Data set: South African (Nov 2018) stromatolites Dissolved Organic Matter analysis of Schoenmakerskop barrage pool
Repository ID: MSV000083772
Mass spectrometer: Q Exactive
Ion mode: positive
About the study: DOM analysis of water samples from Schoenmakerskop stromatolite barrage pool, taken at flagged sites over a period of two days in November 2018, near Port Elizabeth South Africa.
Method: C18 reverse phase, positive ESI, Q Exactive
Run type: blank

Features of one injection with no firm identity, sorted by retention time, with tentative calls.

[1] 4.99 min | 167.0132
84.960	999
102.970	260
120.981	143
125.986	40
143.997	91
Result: Reads as inorganic or metal-containing ion. Confidence 0.80.

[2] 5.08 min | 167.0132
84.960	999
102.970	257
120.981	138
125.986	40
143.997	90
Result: Reads as inorganic or metal-containing ion. Confidence 0.80.

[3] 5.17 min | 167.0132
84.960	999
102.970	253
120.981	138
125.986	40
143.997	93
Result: Reads as inorganic or metal-containing ion. Confidence 0.80.

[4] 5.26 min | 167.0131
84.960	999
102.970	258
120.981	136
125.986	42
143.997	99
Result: Reads as inorganic or metal-containing ion. Confidence 0.80.

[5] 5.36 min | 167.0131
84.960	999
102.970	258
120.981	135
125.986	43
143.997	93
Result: Reads as inorganic or metal-containing ion. Confidence 0.80.

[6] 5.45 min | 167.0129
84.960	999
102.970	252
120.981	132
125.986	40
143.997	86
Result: Reads as inorganic or metal-containing ion. Confidence 0.80.

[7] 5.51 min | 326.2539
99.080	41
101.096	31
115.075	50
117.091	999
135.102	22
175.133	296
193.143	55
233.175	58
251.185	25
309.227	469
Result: Tentatively PPG (5), CC(O)COC(C)COC(C)COC(C)COC(C)CO or a related isomer (C15H32O6, [M+NH4]+). Likely class: Organooxygen compounds. Confidence 0.57.
Ranked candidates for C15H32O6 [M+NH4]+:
- PPG (5), CC(O)COC(C)COC(C)COC(C)COC(C)CO: 33%
- OCCCOCCCOCCCOCCCOCCCO: 22%
- CC(O)COCC(C)OCC(C)OCC(C)OCC(C)O (in silico): 6%
- CC(O)COC(C)COCC(C)OCC(C)OCC(C)O: 4%
- CC(O)COCC(C)OC(C)COCC(C)OC(C)CO: 3%
- something else: 32%
Annotated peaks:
- 99.080: C6H11O+
- 115.075: C6H11O2+
- 117.091: C6H13O2+
- 175.133: C9H19O3+
- 193.143: C9H21O4+
- 233.175: C12H25O4+ (loss of C3H11NO2)
- 309.227: C15H33O6+ (loss of NH3)

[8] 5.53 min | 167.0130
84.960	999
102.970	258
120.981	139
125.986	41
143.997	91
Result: Reads as inorganic or metal-containing ion. Confidence 0.80.

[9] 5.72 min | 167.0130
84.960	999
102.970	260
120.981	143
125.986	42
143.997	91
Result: Reads as inorganic or metal-containing ion. Confidence 0.80.

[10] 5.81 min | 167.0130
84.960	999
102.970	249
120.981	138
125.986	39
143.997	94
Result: Reads as inorganic or metal-containing ion. Confidence 0.80.

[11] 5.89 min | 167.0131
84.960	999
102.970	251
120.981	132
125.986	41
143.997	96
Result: Reads as inorganic or metal-containing ion. Confidence 0.80.

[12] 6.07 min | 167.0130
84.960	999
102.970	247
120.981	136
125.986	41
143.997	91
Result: Reads as inorganic or metal-containing ion. Confidence 0.80.

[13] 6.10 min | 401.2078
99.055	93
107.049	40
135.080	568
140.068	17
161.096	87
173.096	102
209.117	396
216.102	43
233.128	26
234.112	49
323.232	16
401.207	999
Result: Ion C22H29N2O5+, likely [M+H]+ of C22H28N2O5; structure open. Likely class: Benzene and substituted derivatives. Confidence 0.86.
Ranked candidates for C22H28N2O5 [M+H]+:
- CC(C)(c1ccc(OCC(O)CO)cc1)c1ccc(OCC2CN=C(N)O2)cc1 (in silico): 9%
- CC(C)(c1ccc(OCC(O)CO)cc1)c1ccc(OCC(O)CN=C=N)cc1 (in silico): 4%
- something else: 87%
Annotated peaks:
- 99.055: C4H7N2O+
- 107.049: C7H7O+
- 135.080: C9H11O+
- 161.096: C11H13O+
- 173.096: C12H13O+
- 209.117: C12H17O3+
- 216.102: C13H14NO2+
- 233.128: C13H17N2O2+
- 234.112: C13H16NO3+
- 401.207: precursor

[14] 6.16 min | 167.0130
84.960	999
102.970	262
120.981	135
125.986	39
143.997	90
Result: Reads as inorganic or metal-containing ion. Confidence 0.80.

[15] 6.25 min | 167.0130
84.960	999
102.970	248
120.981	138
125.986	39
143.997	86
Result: Reads as inorganic or metal-containing ion. Confidence 0.80.

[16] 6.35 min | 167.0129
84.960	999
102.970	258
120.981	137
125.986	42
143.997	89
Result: Reads as inorganic or metal-containing ion. Confidence 0.80.

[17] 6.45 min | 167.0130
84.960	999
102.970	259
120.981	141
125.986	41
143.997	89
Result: Reads as inorganic or metal-containing ion. Confidence 0.80.

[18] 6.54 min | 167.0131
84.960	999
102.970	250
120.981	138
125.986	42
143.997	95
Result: Reads as inorganic or metal-containing ion. Confidence 0.80.

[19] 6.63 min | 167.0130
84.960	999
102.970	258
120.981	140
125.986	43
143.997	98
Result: Reads as inorganic or metal-containing ion. Confidence 0.80.
